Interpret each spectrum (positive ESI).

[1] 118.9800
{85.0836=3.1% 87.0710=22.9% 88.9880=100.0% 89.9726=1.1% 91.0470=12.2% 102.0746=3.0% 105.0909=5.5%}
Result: Likely inorganic or metal-containing ion. A better scan would help confirm this. Eluted at 11.9 min.

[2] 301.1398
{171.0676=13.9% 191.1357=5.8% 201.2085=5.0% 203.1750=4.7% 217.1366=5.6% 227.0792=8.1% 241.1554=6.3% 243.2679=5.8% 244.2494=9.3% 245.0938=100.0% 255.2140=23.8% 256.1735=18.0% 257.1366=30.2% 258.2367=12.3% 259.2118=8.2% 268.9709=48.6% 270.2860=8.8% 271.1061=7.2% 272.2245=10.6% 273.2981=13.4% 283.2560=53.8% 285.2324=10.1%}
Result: Ion formula probably C16H22NaO4+. This ion alone may not settle the call. Much of the strong signal is not assigned to this ion. Eluted at 12.0 min.

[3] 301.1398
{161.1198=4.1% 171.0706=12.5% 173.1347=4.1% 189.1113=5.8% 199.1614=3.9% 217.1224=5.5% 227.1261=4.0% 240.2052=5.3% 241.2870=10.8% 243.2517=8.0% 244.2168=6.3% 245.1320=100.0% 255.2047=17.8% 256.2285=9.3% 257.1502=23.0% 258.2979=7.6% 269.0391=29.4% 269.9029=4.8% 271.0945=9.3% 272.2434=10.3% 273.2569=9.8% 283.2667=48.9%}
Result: Ion formula probably C16H22NaO4+. This ion alone may not settle the call. Much of the strong signal is not assigned to this ion. Eluted at 11.9 min.

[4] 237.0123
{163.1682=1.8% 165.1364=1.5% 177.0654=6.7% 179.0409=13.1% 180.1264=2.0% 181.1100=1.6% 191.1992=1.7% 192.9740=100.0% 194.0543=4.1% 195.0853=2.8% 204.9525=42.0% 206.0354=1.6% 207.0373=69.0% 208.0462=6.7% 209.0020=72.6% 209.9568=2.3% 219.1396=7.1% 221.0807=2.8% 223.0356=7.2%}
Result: Likely inorganic or metal-containing ion. A better scan would help confirm this. Eluted at 12.0 min.

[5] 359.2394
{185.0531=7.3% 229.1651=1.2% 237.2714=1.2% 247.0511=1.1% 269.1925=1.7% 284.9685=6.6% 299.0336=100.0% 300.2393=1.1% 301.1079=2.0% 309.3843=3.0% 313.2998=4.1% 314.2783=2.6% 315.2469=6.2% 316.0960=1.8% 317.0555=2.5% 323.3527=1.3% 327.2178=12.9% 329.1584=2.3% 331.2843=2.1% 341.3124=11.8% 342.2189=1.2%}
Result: Likely siloxane background ion. A better scan would help confirm this. Eluted at 11.9 min.

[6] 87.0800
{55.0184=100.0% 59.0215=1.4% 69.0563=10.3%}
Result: Ion formula probably C5H11O+. Much of the strong signal is not assigned to this ion. Eluted at 11.9 min.

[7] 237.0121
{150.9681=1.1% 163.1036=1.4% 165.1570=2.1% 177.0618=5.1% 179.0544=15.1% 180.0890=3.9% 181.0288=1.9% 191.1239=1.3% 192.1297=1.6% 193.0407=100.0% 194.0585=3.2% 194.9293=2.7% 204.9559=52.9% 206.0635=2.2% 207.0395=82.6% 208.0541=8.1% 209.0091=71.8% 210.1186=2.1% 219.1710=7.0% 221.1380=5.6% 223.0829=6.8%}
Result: Likely inorganic or metal-containing ion. A better scan would help confirm this. Eluted at 11.9 min.

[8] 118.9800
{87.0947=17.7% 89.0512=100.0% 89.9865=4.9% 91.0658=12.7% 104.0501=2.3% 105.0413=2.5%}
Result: Likely inorganic or metal-containing ion. A better scan would help confirm this. Eluted at 11.9 min.

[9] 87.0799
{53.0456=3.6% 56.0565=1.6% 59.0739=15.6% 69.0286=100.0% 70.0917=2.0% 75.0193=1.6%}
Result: Ion formula probably C5H11O+. A better scan would help confirm this. Much of the strong signal is not assigned to this ion. Eluted at 12.0 min.

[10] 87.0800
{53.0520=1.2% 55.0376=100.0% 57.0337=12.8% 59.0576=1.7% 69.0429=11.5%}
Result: Ion formula probably C5H11O+. A better scan would help confirm this. Much of the strong signal is not assigned to this ion. Eluted at 12.0 min.

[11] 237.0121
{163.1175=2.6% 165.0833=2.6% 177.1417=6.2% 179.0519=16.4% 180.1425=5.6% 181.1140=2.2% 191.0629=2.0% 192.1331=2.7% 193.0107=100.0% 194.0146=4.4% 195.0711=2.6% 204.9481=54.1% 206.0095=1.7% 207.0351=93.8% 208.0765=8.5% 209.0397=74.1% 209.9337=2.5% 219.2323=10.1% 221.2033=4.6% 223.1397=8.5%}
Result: Likely inorganic or metal-containing ion. A better scan would help confirm this. Eluted at 11.9 min.

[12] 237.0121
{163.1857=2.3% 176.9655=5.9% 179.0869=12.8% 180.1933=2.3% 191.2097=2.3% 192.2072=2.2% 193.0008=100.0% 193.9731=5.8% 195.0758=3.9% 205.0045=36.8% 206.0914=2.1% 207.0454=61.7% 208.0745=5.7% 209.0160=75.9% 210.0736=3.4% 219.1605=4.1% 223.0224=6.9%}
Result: Likely inorganic or metal-containing ion. A better scan would help confirm this. Eluted at 12.1 min.

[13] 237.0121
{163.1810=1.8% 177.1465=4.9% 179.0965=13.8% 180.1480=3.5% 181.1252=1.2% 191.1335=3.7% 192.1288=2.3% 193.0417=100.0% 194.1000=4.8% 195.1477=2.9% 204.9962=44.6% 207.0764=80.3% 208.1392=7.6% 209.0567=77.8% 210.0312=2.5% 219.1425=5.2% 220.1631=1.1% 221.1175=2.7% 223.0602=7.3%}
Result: Likely inorganic or metal-containing ion. A better scan would help confirm this. Eluted at 12.0 min.

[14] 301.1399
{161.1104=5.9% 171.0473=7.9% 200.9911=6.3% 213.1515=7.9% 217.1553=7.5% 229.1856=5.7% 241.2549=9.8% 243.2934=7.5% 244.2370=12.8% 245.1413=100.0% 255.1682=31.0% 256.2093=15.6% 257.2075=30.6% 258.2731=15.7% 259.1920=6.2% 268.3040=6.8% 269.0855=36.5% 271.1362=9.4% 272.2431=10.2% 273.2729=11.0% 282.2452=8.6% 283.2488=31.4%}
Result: Composition C16H22NaO4+; not identified further. This ion alone may not settle the call. Much of the strong signal is not assigned to this ion. Eluted at 12.0 min.

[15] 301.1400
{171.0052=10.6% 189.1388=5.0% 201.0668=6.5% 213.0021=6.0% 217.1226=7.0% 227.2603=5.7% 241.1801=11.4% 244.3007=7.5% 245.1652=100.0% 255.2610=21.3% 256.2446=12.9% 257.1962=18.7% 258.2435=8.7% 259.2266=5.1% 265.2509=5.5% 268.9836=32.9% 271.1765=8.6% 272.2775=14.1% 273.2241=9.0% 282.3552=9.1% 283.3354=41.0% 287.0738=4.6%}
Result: Composition C16H22NaO4+; not identified further. This ion alone may not settle the call. Much of the strong signal is not assigned to this ion. Eluted at 11.9 min.

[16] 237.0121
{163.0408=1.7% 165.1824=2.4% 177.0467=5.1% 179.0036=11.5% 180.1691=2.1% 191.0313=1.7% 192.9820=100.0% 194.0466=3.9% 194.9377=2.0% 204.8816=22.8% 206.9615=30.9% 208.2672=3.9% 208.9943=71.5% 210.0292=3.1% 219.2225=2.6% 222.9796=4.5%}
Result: Likely inorganic or metal-containing ion. A better scan would help confirm this. Eluted at 12.5 min.

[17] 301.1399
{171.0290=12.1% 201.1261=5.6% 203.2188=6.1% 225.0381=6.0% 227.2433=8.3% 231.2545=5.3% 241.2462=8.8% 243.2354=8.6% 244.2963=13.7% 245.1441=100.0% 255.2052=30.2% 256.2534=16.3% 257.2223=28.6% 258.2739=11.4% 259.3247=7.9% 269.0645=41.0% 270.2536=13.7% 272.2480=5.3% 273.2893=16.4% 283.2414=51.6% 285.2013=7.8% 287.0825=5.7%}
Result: Composition C16H22NaO4+; not identified further. This ion alone may not settle the call. Much of the strong signal is not assigned to this ion. Eluted at 12.0 min.

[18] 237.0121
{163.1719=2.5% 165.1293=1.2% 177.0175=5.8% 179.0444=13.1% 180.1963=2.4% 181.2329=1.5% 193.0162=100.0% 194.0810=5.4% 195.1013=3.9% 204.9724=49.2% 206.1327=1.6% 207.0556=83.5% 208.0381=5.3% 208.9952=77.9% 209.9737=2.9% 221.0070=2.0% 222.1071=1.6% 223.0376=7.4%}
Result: Likely inorganic or metal-containing ion. A better scan would help confirm this. Eluted at 12.0 min.

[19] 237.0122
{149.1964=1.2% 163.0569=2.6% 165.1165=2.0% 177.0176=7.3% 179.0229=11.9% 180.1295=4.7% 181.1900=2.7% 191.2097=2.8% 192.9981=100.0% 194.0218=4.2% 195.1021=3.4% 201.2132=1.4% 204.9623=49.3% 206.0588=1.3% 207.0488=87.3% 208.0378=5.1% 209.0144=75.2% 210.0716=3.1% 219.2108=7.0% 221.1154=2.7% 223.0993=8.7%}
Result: Likely inorganic or metal-containing ion. A better scan would help confirm this. Eluted at 11.9 min.

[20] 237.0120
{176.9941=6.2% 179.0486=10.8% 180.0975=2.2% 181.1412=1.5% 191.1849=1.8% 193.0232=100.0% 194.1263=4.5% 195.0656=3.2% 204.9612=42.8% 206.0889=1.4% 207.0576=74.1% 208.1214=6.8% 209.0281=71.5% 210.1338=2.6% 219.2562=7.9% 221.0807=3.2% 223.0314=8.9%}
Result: Likely inorganic or metal-containing ion. A better scan would help confirm this. Eluted at 12.0 min.

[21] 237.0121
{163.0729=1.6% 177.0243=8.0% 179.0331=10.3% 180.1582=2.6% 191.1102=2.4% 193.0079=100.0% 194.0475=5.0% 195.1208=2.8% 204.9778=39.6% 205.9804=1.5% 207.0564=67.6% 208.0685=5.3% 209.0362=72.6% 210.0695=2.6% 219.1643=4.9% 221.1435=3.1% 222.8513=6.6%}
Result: Likely inorganic or metal-containing ion. A better scan would help confirm this. Eluted at 12.0 min.

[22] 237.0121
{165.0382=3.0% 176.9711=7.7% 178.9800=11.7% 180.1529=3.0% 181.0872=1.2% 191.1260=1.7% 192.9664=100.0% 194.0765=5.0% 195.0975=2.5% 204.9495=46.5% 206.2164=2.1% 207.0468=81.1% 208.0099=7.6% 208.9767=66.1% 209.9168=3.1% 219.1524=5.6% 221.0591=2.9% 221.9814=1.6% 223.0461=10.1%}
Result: Likely inorganic or metal-containing ion. A better scan would help confirm this. Eluted at 12.0 min.

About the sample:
Species: Homo sapiens
Acquired on: LTQ Orbitrap Velos (Thermo Scientific)
This injection: material: maternal plasma
Study: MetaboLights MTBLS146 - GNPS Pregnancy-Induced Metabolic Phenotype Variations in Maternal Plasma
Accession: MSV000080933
